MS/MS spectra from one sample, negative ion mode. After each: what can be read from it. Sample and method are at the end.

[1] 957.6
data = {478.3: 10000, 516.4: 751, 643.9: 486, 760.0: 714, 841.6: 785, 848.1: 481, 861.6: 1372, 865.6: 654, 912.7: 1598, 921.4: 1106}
A weak lead: LPE 18:1, C23H46NO7P, [2M-H]-. This ion alone may not settle the call. Retention 88.1 min. Collision energy 35.

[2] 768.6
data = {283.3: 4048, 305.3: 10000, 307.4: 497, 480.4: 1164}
Best ion formula, uncertain: C43H79NO8P-. A better scan would help confirm this. Retention 88.7 min. Collision energy 35.

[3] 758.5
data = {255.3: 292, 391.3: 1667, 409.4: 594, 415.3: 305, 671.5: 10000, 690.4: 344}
Best ion formula, uncertain: C40H73NO10P-. Retention 89.6 min. Collision energy 35.

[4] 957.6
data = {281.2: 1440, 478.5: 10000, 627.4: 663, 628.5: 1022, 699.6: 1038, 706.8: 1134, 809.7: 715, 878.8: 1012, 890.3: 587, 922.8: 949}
A weak lead: LPE 18:1, C23H46NO7P, [2M-H]-. This ion alone may not settle the call. Retention 88.2 min. Collision energy 35.

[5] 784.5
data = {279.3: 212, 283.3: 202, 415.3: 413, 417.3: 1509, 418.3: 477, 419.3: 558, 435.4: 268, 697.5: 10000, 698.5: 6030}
Best ion formula, uncertain: C42H75NO10P-. A better scan would help confirm this. Retention 89.7 min. Collision energy 35.

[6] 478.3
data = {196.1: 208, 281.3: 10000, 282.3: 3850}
Best ion formula, uncertain: C23H45NO7P-. A better scan would help confirm this. Retention 87.9 min. Collision energy 35.

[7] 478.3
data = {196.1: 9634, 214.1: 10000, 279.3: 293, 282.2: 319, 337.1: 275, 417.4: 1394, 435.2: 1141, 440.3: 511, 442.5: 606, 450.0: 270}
Best ion formula, uncertain: C23H45NO7P-. A better scan would help confirm this. Retention 87.9 min. Collision energy 35.

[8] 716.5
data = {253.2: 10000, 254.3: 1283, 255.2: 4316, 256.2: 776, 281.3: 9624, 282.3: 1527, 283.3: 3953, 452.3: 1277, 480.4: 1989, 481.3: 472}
Ion formula C39H75NO8P-; adduct and structure open. A better scan would help confirm this. Retention 89.4 min. Collision energy 35.

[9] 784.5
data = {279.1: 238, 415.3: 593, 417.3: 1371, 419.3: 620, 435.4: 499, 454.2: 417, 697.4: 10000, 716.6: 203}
Best ion formula, uncertain: C42H75NO10P-. A better scan would help confirm this. Retention 89.8 min. Collision energy 35.

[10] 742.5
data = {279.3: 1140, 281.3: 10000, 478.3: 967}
Best ion formula, uncertain: C41H77NO8P-. Retention 89.5 min. Collision energy 35.

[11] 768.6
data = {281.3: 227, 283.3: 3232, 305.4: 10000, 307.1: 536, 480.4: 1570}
Best ion formula, uncertain: C43H79NO8P-. A better scan would help confirm this. Retention 88.8 min. Collision energy 35.

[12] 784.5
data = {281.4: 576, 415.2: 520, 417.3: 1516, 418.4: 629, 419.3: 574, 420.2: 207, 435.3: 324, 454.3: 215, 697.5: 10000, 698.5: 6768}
Best ion formula, uncertain: C42H75NO10P-. A better scan would help confirm this. Retention 89.8 min. Collision energy 35.

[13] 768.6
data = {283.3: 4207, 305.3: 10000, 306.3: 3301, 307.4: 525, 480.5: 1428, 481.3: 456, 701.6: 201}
Best ion formula, uncertain: C43H79NO8P-. A better scan would help confirm this. Retention 88.5 min. Collision energy 35.

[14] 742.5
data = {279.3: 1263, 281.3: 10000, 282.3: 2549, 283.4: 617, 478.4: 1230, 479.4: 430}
Ion C41H77NO8P-, likely [M-H]- of C41H78NO8P; structure open. Class: Glycerophospholipids. Retention 89.4 min. Collision energy 35.

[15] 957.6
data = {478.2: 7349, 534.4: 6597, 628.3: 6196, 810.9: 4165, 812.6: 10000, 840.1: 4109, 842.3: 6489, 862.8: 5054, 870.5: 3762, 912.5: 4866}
A weak lead: LPE 18:1, C23H46NO7P, [2M-H]-. This ion alone may not settle the call. Retention 88.2 min. Collision energy 35.

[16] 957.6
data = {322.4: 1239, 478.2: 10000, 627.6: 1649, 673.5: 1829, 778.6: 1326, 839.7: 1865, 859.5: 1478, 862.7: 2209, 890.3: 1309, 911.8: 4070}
A weak lead: LPE 18:1, C23H46NO7P, [2M-H]-. This ion alone may not settle the call. Retention 88.1 min. Collision energy 35.

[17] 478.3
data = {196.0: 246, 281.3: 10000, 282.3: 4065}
Best ion formula, uncertain: C23H45NO7P-. A better scan would help confirm this. Retention 87.9 min. Collision energy 35.

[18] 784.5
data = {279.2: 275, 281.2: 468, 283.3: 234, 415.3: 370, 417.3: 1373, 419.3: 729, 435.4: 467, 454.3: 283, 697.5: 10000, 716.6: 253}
Best ion formula, uncertain: C42H75NO10P-. Retention 89.2 min. Collision energy 35.

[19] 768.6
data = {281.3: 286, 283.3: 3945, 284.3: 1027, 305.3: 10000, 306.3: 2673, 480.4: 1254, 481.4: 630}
Probably PE 38:3, C43H80NO8P, as [M-H]-. A better scan would help confirm this. Retention 88.7 min. Collision energy 35.

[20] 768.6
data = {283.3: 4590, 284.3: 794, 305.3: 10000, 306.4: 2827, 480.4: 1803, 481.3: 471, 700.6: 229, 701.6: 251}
Probably PE 38:3, C43H80NO8P, as [M-H]-. A better scan would help confirm this. Retention 88.6 min. Collision energy 35.

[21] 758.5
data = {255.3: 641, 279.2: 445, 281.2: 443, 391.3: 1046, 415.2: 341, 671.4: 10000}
Best ion formula, uncertain: C40H73NO10P-. Retention 89.6 min. Collision energy 35.

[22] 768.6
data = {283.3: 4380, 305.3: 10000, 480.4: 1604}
Best ion formula, uncertain: C43H79NO8P-. Retention 88.7 min. Collision energy 35.

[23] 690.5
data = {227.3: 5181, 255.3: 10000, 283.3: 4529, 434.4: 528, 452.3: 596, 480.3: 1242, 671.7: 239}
Best ion formula, uncertain: C37H73NO8P-. Retention 87.6 min. Collision energy 35.

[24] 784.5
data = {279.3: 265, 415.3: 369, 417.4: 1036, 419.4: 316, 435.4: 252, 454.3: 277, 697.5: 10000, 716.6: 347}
Best ion formula, uncertain: C42H75NO10P-. Retention 87.8 min. Collision energy 35.

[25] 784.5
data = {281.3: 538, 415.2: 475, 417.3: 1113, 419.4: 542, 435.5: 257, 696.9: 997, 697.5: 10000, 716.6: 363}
Best ion formula, uncertain: C42H75NO10P-. Retention 89.7 min. Collision energy 35.

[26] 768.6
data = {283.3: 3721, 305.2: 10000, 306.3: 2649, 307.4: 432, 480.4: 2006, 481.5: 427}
Best ion formula, uncertain: C43H79NO8P-. Retention 88.2 min. Collision energy 35.

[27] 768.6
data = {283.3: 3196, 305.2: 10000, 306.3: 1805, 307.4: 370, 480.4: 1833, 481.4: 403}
Best ion formula, uncertain: C43H79NO8P-. Retention 87.6 min. Collision energy 35.

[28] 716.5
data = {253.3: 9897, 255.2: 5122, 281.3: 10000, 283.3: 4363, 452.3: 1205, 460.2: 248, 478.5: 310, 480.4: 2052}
Ion C39H75NO8P-, likely [M-H]- of C39H76NO8P; structure open. Class: Glycerophospholipids. A better scan would help confirm this. Retention 89.5 min. Collision energy 35.

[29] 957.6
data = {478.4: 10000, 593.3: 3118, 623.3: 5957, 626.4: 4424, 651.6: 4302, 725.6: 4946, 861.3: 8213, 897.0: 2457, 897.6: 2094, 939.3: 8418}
A weak lead: LPE 18:1, C23H46NO7P, [2M-H]-. This ion alone may not settle the call. Retention 88.1 min. Collision energy 35.

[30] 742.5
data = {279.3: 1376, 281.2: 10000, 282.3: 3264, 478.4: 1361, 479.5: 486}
Best ion formula, uncertain: C41H77NO8P-. Class: Glycerophospholipids. Retention 88.0 min. Collision energy 35.

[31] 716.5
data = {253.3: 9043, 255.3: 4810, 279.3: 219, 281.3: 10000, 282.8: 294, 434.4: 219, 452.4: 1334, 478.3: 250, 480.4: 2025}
Ion formula C39H75NO8P-; adduct and structure open. A better scan would help confirm this. Retention 89.6 min. Collision energy 35.

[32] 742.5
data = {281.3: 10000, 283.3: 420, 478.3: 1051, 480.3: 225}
Best ion formula, uncertain: C41H77NO8P-. A better scan would help confirm this. Retention 89.6 min. Collision energy 35.

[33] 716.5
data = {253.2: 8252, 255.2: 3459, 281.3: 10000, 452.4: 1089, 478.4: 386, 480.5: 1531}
Ion formula C39H75NO8P-; adduct and structure open. Retention 89.6 min. Collision energy 35.

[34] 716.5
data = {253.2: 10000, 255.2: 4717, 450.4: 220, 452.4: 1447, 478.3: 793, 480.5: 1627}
A weak lead: PE 34:1, C39H76NO8P, [M-H]-. Retention 89.1 min. Collision energy 35.

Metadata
Listed for the study as a whole: food metagenome, blank sample
Acquired on: LTQ-FT (Thermo Fisher Scientific)
Sample: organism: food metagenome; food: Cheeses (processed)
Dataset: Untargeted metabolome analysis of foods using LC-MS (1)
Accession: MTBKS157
